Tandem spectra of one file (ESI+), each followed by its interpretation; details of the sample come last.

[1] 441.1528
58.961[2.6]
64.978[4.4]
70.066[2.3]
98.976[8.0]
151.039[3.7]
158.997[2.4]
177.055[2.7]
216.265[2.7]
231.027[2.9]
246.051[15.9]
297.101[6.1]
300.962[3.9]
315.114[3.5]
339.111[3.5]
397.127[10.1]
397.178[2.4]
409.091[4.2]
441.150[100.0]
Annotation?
Low-mass fragments fit 70.066 C4H8N+. RT 5.7 min. Collision energy 40.

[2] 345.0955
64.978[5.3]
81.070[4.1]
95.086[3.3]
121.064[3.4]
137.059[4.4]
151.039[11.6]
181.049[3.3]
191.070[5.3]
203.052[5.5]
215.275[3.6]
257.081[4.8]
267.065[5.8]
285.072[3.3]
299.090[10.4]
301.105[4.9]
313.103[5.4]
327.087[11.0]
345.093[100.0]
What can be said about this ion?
Losses from the precursor: H2O to 327.087, CH2O2 to 299.090. Low-mass fragments fit 95.086 C7H11+, 81.070 C6H9+. The spectrum may be mixed. RT 5.6 min. Collision energy 40.

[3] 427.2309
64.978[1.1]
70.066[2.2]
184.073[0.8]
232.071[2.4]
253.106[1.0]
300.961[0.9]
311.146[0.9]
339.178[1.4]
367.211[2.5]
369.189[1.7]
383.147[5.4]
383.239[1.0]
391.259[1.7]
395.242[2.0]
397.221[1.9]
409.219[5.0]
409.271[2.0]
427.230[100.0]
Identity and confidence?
Losses from the precursor: CH2O to 397.221, C2H4O2 to 367.211. Low-mass fragments fit 70.066 C4H8N+. Commonly read as 70.066 (proline immonium), though other structures fit. RT 5.6 min. Collision energy 40.

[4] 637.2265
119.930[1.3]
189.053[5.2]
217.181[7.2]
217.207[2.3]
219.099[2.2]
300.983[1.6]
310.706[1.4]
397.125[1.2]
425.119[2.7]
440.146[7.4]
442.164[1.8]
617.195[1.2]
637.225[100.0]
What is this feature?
Best ion formula, uncertain: C32H38NaO12+. Confidence 0.51. RT 5.7 min. Collision energy 40.
Chance of each structure for C32H38O12 [M+Na]+: buddlenol C, COc1cc(C(O)C(CO)Oc2c(OC)cc(C3OCC4C(c5cc(OC)c(O)c(OC)c5)OCC34)cc2OC)ccc1O 0.17; COc1cc(C2OCC3C(c4cc(OC)c(OC(CO)C(O)c5cccc(O)c5OC)c(OC)c4)OCC23)cc(OC)c1O 0.10; COc1cc(C(O)C(CO)Oc2c(OC)cc(C3OC(c4cc(OC)c(O)c(OC)c4)C4COCC34)cc2OC)ccc1O 0.07; COc1ccc(C(O)C(CO)Oc2c(OC)cc(C3OCC4C(c5cc(OC)c(O)c(OC)c5)OCC34)cc2OC)cc1O 0.06; COc1cc(C(O)C(OC)Oc2c(OC)cc(C3OCC4C(c5cc(OC)c(O)c(OC)c5)OCC34)cc2OC)ccc1O 0.04; not listed 0.56
Peak formulas, by exact mass: 637.225: precursor; 442.164: C24H26O8+•; 219.099: C11H16NaO3+; 217.181: C12H25O3+; 189.053: C9H10NaO3+

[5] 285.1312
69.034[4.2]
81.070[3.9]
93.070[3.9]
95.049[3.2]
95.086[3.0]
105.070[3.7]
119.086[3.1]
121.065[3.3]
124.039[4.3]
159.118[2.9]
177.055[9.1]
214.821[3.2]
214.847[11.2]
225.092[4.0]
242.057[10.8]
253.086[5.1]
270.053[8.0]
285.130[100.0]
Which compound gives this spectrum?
Low-mass fragments fit 159.118 C12H15+, 119.086 C9H11+, 105.070 C8H9+, 95.086 C7H11+, 95.049 C6H7O+, 93.070 C7H9+, 81.070 C6H9+, 69.034 C4H5O+. The spectrum may be mixed. RT 5.6 min. Collision energy 40.

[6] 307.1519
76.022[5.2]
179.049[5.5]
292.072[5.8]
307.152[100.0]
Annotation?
Best ion formula, uncertain: C15H24NaO5+. A better scan would help confirm this. The spectrum may be mixed. RT 5.7 min. Collision energy 40.

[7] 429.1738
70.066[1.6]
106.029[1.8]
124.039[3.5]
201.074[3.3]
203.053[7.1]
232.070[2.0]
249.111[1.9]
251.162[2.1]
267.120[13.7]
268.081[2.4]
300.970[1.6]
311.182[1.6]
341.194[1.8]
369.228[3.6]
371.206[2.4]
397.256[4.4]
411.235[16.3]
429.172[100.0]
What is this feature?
Losses from the precursor: C6H10O5 to 267.120. Low-mass fragments fit 70.066 C4H8N+. The spectrum may be mixed. RT 5.7 min. Collision energy 40.

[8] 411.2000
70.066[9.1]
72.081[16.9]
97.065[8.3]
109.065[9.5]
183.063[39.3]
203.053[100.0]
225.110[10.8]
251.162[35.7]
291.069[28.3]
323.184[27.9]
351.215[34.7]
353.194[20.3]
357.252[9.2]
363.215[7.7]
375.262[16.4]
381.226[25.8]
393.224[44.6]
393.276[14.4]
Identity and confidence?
Low-mass fragments fit 97.065 C6H9O+, 72.081 C4H10N+, 70.066 C4H8N+. The spectrum may be mixed. RT 5.7 min. Collision energy 40.

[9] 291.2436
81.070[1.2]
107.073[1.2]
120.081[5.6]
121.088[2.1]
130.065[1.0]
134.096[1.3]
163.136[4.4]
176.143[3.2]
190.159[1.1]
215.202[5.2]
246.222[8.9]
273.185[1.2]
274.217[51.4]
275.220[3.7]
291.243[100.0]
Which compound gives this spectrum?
Ion C18H31N2O+, likely [M+H]+ of C18H30N2O; structure open. Likely class: Pyridines and derivatives. Confidence 0.73. The spectrum may be mixed. RT 5.6 min. Collision energy 40.
Peak formulas, by exact mass: 291.243: precursor; 274.217: C18H28NO+; 246.222: C17H28N+; 176.143: C12H18N+; 120.081: C8H10N+

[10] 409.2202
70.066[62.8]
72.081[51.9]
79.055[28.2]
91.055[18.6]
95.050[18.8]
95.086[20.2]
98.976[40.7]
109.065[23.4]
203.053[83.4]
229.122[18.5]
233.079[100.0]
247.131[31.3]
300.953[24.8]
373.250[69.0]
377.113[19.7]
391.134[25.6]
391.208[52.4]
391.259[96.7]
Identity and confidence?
Low-mass fragments fit 109.065 C7H9O+, 95.086 C7H11+, 95.050 C6H7O+, 91.055 C7H7+, 79.055 C6H7+, 72.081 C4H10N+, 70.066 C4H8N+. Commonly read as 91.055 (benzyl or tropylium), 70.066 (proline immonium), though other structures fit. The spectrum may be mixed. RT 5.6 min. Collision energy 40.

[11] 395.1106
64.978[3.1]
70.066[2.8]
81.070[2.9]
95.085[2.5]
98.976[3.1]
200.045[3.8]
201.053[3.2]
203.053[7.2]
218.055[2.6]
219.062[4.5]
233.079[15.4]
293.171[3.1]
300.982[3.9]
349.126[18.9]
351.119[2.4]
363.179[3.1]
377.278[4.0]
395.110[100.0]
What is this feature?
Low-mass fragments fit 95.085 C7H11+, 81.070 C6H9+, 70.066 C4H8N+. Commonly read as 70.066 (proline immonium), though other structures fit. RT 5.7 min. Collision energy 40.

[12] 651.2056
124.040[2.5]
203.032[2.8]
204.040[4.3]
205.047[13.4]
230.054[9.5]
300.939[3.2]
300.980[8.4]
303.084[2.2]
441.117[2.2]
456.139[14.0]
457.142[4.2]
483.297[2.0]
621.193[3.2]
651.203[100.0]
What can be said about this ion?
Ion C32H36NaO13+, likely [M+Na]+ of C32H36O13; structure open. A better scan would help confirm this. Confidence 0.72. RT 5.6 min. Collision energy 40.
Peak formulas, by exact mass: 651.203: precursor; 621.193: C31H34NaO12+; 456.139: C22H25NaO9+•; 303.084: C14H16NaO6+; 300.980: C8H6NaO11+; 205.047: C9H10NaO4+; 204.040: C9H9NaO4+•; 203.032: C9H8NaO4+

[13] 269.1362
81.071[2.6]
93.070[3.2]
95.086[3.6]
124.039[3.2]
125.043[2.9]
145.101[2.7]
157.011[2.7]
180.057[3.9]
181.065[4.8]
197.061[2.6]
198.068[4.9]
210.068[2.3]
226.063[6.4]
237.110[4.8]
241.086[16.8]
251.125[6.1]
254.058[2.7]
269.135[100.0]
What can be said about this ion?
Best ion formula, uncertain: C12H22NaO5+. Another ion of the same compound would help confirm this. The spectrum may be mixed. RT 5.6 min. Collision energy 40.

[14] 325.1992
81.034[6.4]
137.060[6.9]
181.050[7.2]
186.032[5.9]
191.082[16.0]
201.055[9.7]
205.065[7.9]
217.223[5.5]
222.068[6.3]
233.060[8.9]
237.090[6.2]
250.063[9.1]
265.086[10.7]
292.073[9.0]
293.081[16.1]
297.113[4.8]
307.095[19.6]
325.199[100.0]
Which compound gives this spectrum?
Low-mass fragments fit 81.034 C5H5O+. The spectrum may be mixed. RT 5.6 min. Collision energy 40.

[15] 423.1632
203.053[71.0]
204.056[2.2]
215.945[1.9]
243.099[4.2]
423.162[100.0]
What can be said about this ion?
Ion C19H28NaO9+, likely [M+Na]+ of C19H28O9; structure open. Confidence 0.85. RT 5.7 min. Collision energy 40.
Peak formulas, by exact mass: 423.162: precursor; 243.099: C13H16NaO3+; 203.053: C6H12NaO6+

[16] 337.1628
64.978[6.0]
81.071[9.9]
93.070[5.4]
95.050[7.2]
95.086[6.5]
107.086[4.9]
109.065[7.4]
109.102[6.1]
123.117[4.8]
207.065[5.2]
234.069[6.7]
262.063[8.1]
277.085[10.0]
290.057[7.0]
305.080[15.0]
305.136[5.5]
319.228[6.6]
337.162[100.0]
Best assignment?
Best ion formula, uncertain: C16H26NaO6+. The call may need more than this one scan. Confidence 0.75. The spectrum may be mixed. RT 5.6 min. Collision energy 40.
Peak formulas, by exact mass: 337.162: precursor; 305.136: C15H22NaO5+; 123.117: C9H15+; 109.102: C8H13+; 109.065: C7H9O+; 107.086: C8H11+; 95.086: C7H11+; 95.050: C6H7O+; 93.070: C7H9+; 81.071: C6H9+

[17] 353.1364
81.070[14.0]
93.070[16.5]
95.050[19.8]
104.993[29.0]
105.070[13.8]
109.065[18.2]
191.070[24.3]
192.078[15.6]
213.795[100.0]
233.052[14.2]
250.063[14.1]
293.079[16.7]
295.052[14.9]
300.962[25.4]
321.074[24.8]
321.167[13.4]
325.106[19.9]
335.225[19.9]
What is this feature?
Low-mass fragments fit 105.070 C8H9+, 95.050 C6H7O+, 93.070 C7H9+, 81.070 C6H9+. The spectrum may be mixed. RT 5.6 min. Collision energy 40.

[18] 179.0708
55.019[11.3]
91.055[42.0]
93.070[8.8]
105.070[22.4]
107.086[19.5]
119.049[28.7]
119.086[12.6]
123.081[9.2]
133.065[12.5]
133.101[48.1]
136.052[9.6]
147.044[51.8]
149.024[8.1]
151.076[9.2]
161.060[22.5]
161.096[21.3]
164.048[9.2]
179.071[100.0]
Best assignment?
Tentatively Methyl 4-hydroxycinnamate, COC(=O)C=Cc1ccc(O)cc1 or a related isomer (C10H10O3, [M+H]+). Confidence 0.52. The spectrum may be mixed. RT 5.6 min. Collision energy 40.
Chance of each structure for C10H10O3 [M+H]+: Methyl 4-hydroxycinnamate, COC(=O)C=Cc1ccc(O)cc1 0.38; Coniferyl aldehyde, COc1cc(C=CC=O)ccc1O 0.07; not listed 0.55
Peak formulas, by exact mass: 179.071: precursor; 164.048: C9H8O3+•; 161.060: C10H9O2+; 151.076: C9H11O2+; 149.024: C8H5O3+; 147.044: C9H7O2+; 136.052: C8H8O2+•; 133.065: C9H9O+; 123.081: C8H11O+; 119.049: C8H7O+; 107.086: C8H11+; 105.070: C8H9+; 93.070: C7H9+; 91.055: C7H7+; 55.019: C3H3O+

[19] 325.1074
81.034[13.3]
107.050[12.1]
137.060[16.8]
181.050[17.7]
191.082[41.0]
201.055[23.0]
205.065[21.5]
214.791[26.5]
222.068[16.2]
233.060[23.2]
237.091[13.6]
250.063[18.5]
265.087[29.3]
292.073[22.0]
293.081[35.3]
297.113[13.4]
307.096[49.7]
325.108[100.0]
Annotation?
The ion is C19H17O5+. Confidence 1.00. The spectrum may be mixed. RT 5.6 min. Collision energy 40.
Chance of each structure: COc1cc(-c2cc3cc(C=CC=O)cc(OC)c3o2)ccc1O as [M+H]+ 0.10; Decarboxylated 8,5'-diferulic acid, COc1cc(C=Cc2cc(C=CC(=O)O)cc(OC)c2O)ccc1O as [M+H-H2O]+ 0.05; not listed 0.85
Peak formulas, by exact mass: 325.108: precursor; 297.113: C18H17O4+; 293.081: C18H13O4+; 292.073: C18H12O4+•; 265.087: C17H13O3+; 250.063: C16H10O3+•; 237.091: C16H13O2+; 233.060: C16H9O2+; 222.068: C15H10O2+•; 205.065: C15H9O+; 201.055: C12H9O3+; 181.050: C9H9O4+; 137.060: C8H9O2+; 107.050: C7H7O+; 81.034: C5H5O+

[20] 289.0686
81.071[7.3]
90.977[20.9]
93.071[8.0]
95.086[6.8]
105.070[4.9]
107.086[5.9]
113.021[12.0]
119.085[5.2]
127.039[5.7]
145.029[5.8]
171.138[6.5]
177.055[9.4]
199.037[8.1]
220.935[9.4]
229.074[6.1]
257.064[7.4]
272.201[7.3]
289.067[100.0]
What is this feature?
Ion C13H14NaO6+, likely [M+Na]+ of C13H14O6; structure open. Confidence 0.81. The spectrum may be mixed. RT 5.7 min. Collision energy 40.
Peak formulas, by exact mass: 289.067: precursor; 199.037: C10H8NaO3+; 177.055: C10H9O3+; 145.029: C9H5O2+; 127.039: C6H7O3+; 119.085: C9H11+; 113.021: C3H6NaO3+; 107.086: C8H11+; 105.070: C8H9+; 95.086: C7H11+; 93.071: C7H9+; 81.071: C6H9+

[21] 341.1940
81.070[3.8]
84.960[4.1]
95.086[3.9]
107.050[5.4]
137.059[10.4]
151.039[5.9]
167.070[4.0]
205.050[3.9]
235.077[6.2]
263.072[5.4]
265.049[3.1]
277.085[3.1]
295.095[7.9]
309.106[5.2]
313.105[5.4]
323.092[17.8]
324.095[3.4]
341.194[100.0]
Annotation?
Low-mass fragments fit 107.050 C7H7O+, 95.086 C7H11+, 81.070 C6H9+. The spectrum may be mixed. RT 5.7 min. Collision energy 40.

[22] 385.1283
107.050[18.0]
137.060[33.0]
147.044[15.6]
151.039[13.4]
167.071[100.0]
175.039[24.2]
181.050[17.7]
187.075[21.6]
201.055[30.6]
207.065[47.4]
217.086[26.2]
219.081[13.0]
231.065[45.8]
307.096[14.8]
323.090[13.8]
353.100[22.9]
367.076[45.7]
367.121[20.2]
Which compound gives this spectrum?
Low-mass fragments fit 107.050 C7H7O+. The spectrum may be mixed. RT 5.6 min. Collision energy 40.

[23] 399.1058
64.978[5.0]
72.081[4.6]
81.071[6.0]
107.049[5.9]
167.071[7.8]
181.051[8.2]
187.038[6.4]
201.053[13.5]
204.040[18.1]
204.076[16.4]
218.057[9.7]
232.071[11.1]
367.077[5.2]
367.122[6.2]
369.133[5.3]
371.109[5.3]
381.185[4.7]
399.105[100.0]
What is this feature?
Low-mass fragments fit 167.071 C9H11O3+, 107.049 C7H7O+, 81.071 C6H9+, 72.081 C4H10N+. The spectrum may be mixed. RT 5.6 min. Collision energy 40.

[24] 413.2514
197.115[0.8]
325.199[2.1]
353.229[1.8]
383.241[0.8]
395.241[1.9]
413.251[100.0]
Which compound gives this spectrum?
Ion C20H38NaO7+, likely [M+Na]+ of C20H38O7; structure open. Confidence 0.81. RT 5.7 min. Collision energy 40.
Peak formulas, by exact mass: 413.251: precursor; 395.241: C20H36NaO6+; 383.241: C19H36NaO6+; 353.229: C18H34NaO5+; 325.199: C16H30NaO5+; 197.115: C9H18NaO3+

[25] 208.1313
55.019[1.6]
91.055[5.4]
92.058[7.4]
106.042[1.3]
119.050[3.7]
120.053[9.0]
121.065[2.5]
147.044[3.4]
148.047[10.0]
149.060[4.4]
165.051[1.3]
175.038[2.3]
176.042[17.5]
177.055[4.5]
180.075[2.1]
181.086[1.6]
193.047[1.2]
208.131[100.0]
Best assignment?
Low-mass fragments fit 55.019 C3H3O+. RT 5.6 min. Collision energy 40.

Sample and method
Organism: Triticum aestivum
Instrument: Thermo Q Exactive HF-X Orbitrap
Extract: 80% methanol
Material: grain
Strain: Zhengmai 7698
Method: positive polarity, C18
Run details: chromatography: Reversed phase; Thermo Hypersil GOLD C18 (100 x 2.1mm, 1.9um); cultivar: ZM7698
Data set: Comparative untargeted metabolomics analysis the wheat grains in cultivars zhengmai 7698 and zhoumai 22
